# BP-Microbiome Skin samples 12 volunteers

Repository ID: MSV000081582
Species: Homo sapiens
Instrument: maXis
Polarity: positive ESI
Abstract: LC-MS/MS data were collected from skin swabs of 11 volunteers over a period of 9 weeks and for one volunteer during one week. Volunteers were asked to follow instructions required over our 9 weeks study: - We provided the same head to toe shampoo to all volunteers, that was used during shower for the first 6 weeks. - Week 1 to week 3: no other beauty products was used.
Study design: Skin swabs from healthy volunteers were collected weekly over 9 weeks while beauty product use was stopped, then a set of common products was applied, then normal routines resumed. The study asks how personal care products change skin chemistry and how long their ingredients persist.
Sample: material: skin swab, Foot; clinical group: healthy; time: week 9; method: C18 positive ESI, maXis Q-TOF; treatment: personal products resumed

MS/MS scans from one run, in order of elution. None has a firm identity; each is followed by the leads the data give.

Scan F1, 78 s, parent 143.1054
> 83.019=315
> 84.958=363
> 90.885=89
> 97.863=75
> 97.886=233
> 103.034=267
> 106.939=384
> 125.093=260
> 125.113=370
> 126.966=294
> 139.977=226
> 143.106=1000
Ion formula probably C8H15O2+. This scan alone may not settle the call. Some main peaks are unassigned, so the spectrum may be mixed.

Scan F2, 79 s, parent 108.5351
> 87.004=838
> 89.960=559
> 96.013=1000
Likely inorganic or metal-containing ion. This scan alone may not settle the call.

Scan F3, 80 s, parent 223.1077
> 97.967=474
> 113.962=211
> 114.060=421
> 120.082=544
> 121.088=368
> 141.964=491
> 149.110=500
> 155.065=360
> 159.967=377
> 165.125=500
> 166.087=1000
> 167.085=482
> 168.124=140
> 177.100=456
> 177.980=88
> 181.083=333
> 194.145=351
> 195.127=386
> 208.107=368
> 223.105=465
[M+H]+ of C11H14N2O3; a weak lead is Glycyl-phenylalanine, NCC(=O)NC(Cc1ccccc1)C(=O)O or something close to it. Some main peaks are unassigned, so the spectrum may be mixed.

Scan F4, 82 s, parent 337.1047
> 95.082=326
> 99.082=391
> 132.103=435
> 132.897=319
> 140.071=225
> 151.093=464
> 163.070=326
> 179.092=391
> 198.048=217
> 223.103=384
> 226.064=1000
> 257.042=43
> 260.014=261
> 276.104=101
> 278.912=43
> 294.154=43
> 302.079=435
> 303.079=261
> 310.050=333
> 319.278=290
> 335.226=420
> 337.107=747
The ion is C18H18NaO5+. This ion alone may not settle the call. Some main peaks are unassigned, so the spectrum may be mixed.

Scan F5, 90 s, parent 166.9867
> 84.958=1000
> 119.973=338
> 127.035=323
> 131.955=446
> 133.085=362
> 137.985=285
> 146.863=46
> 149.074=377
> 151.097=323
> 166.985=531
Likely inorganic or metal-containing ion. This scan alone may not settle the call.

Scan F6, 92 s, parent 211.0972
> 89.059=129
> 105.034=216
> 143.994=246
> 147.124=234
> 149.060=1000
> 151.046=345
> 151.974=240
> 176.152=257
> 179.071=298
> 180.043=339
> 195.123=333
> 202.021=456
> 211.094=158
Ion formula probably C11H15O4+.

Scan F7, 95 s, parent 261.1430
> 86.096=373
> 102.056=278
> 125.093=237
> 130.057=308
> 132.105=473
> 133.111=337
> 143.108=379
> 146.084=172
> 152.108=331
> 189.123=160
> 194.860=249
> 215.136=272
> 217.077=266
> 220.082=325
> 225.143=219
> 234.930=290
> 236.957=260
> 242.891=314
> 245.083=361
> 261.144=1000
The ion is C11H21N2O5+. This scan alone may not settle the call.

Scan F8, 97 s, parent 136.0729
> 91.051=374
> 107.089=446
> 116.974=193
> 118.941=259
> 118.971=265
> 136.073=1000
Ion formula probably C6H11NNaO+. This ion alone may not settle the call.
